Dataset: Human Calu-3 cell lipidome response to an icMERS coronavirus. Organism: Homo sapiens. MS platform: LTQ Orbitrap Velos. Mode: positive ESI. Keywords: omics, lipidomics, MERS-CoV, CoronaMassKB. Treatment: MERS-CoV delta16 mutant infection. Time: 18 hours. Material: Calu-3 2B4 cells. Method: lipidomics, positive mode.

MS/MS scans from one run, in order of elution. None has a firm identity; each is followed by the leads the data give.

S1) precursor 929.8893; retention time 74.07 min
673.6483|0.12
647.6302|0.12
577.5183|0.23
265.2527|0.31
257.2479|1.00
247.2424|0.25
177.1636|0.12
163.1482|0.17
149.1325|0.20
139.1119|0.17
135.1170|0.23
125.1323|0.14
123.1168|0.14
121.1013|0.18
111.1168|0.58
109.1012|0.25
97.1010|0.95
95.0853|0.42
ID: Ion C61H117O5+, likely [M+H]+ of C61H116O5; structure open. (p = 0.81).
Peaks: 95.0853 C7H11+; 97.1010 C7H13+; 109.1012 C8H13+; 111.1168 C8H15+; 121.1013 C9H13+; 123.1168 C9H15+; 125.1323 C9H17+; 135.1170 C10H15+; 139.1119 C9H15O+; 149.1325 C11H17+; 163.1482 C12H19+; 177.1636 C13H21+; 247.2424 C18H31+; 257.2479 C16H33O2+; 265.2527 C18H33O+; 577.5183 C37H69O4+; 673.6483 C45H85O3+

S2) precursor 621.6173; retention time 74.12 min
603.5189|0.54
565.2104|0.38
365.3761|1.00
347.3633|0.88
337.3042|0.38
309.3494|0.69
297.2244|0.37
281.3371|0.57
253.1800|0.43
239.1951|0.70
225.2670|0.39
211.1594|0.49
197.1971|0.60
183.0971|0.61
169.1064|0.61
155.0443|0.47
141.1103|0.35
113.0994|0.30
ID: Best ion formula, uncertain: C41H81O3+.

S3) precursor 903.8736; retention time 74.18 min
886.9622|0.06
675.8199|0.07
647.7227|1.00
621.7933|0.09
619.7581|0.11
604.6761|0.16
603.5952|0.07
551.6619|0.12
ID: Best ion formula, uncertain: C59H115O5+. A better scan would help confirm this.
